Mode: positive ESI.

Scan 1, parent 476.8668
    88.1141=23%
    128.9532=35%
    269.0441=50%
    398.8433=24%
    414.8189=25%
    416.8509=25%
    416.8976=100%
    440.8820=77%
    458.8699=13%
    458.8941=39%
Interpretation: Likely inorganic or metal-containing ion. RT = 14.7 min

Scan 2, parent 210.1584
    85.0412=5%
    109.0398=8% C5H5N2O+
    126.0662=45% C5H8N3O+ (loss of C6H12)
    127.9533=4%
    151.0863=4% C8H11N2O+ (loss of C3H9N)
    151.1233=6% C9H15N2+ (loss of C2H5NO)
    168.0771=4%
    168.1126=33% C8H14N3O+ (loss of C3H6)
    193.1408=10%
    210.1595=100% precursor
Interpretation: Best ion formula, uncertain: C11H20N3O+. This spectrum alone may not be enough to confirm it. RT = 13.6 min

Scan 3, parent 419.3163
    71.0875=9%
    85.1028=6%
    88.1136=14%
    127.1480=7% C9H19+
    149.0228=71% C8H5O3+
    275.1642=9% C17H23O3+
    293.1744=7% C17H25O4+
    336.1738=7%
    336.2008=9%
    419.3149=100% precursor
Interpretation: Likely formula C26H42O4 ([M+H]+, ion C26H43O4+). Class: Benzene and substituted derivatives. RT = 14.1 min.
Possible structures for C26H42O4 [M+H]+ (probability): Diisononyl phthalate, CC(C)CCCCCCOC(=O)c1ccccc1C(=O)OCCCCCCC(C)C 0.11 | bis(4,6-dimethylheptyl) benzene-1,2-dicarboxylate, CC(C)CC(C)CCCOC(=O)c1ccccc1C(=O)OCCCC(C)CC(C)C 0.07 | Octyl decyl phthalate, CCCCCCCCCCOC(=O)c1ccccc1C(=O)OCCCCCCCC 0.04 | bis(4,5-dimethylheptyl) benzene-1,2-dicarboxylate, CCC(C)C(C)CCCOC(=O)c1ccccc1C(=O)OCCCC(C)C(C)CC 0.03 | bis(3,4,4-trimethylhexyl) benzene-1,2-dicarboxylate, CCC(C)(C)C(C)CCOC(=O)c1ccccc1C(=O)OCCC(C)C(C)(C)CC 0.03 | not listed 0.72

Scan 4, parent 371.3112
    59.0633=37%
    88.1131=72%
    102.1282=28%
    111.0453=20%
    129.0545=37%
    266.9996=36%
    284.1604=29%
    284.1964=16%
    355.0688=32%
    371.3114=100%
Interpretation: Small ions: 102.1282 C6H16N+, 88.1131 C5H14N+. Formula: undetermined. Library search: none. RT = 13.9 min

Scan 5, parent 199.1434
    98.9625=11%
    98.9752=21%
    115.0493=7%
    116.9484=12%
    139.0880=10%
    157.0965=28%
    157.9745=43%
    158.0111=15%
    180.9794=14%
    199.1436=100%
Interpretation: Losses from the precursor: C3H6 to 157.0965. Formula: undetermined. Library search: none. RT = 13.9 min

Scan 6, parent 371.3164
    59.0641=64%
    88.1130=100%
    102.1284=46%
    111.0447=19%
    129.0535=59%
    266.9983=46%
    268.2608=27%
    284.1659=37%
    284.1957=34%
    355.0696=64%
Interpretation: Best ion formula, uncertain: C22H43O4+. This scan alone may not settle the call. RT = 15.3 min

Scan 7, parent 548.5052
    107.0493=17% C7H7O+
    149.0594=38% C9H9O2+
    163.1126=6% C11H15O+
    167.0699=21% C9H11O3+
    419.3517=85% C27H47O3+
    475.4146=100% C31H55O3+ (loss of C4H11N)
    489.2523=5%
    531.4766=19% C35H63O3+ (loss of NH3)
    548.5026=90% precursor
Interpretation: Likely Irganox 1076, CCCCCCCCCCCCCCCCCCOC(=O)CCc1cc(C(C)(C)C)c(O)c(C(C)(C)C)c1 or a close isomer (C35H62O3, [M+NH4]+). Class: Fatty Acyls. RT = 14.0 min.
Possible structures for C35H62O3 [M+NH4]+ (probability): Irganox 1076, CCCCCCCCCCCCCCCCCCOC(=O)CCc1cc(C(C)(C)C)c(O)c(C(C)(C)C)c1 0.43 | octadecyl 3-(2,3-ditert-butyl-4-hydroxyphenyl)propanoate, CCCCCCCCCCCCCCCCCCOC(=O)CCc1ccc(O)c(C(C)(C)C)c1C(C)(C)C 0.03 | not listed 0.54

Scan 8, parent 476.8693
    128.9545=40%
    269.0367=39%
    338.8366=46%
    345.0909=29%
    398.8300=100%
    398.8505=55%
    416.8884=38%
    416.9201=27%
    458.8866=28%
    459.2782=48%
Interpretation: Likely inorganic or metal-containing ion. RT = 14.0 min

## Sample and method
Organism or sample type: Homo sapiens
Method: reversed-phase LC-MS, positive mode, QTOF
Material: plasma
Clinical group: scleroderma with PAH
Treatment: rest
Title: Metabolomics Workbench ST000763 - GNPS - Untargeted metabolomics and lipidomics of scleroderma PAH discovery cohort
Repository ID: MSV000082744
